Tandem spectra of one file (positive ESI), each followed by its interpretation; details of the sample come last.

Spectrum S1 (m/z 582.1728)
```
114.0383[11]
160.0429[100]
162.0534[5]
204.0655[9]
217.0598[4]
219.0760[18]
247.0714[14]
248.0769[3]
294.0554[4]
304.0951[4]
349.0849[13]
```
Main product ions: 219.0760 C11H11N2O3+, 160.0429 C6H10NO2S+. Tentatively CC1(C)SC(C(NC(=O)C(N)c2ccc(O)cc2)C(=O)NC2C(=O)N3C2SC(C)(C)C3C(=O)O)NC1C(=O)O or a related isomer (C24H31N5O8S2, [M+H]+). Class: Peptidomimetics. Confidence 0.54. Eluted at 2.9 min.
Structure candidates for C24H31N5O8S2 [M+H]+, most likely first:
CC1(C)SC(C(NC(=O)C(N)c2ccc(O)cc2)C(=O)NC2C(=O)N3C2SC(C)(C)C3C(=O)O)NC1C(=O)O, p=54%
CC1(C)SC(C(N)C(=O)NC(C(=O)NC2C(=O)N3C2SC(C)(C)C3C(=O)O)c2ccc(O)cc2)NC1C(=O)O, p=9%
none of these, p=37%

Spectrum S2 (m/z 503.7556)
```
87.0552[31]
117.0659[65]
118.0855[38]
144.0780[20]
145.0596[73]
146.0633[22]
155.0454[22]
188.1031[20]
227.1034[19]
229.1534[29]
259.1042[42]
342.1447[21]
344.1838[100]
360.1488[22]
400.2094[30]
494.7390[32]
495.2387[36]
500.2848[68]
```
Fragments with one fitting formula: 155.0454 C6H7N2O3+, 117.0659 C4H9N2O2+, 87.0552 C3H7N2O+. Eluted at 3.0 min.

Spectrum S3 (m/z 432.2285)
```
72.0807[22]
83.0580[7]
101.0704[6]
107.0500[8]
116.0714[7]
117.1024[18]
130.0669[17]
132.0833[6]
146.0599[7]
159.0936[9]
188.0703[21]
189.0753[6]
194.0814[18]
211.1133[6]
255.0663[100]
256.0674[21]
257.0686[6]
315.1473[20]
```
Fragments with one fitting formula: 117.1024 C5H13N2O+, 116.0714 C5H10NO2+, 101.0704 C4H9N2O+, 72.0807 C4H10N+. Eluted at 3.0 min.

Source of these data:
Sample origin: Homo sapiens
Mass spectrometer: maXis
Preparation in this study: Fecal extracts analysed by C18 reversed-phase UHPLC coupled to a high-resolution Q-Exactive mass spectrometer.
Clinical group: Crohn's disease
Material: feces
Title: IBD Severity Part 2 Human Samples
Keywords: Human, IBD, Fecal, Serum
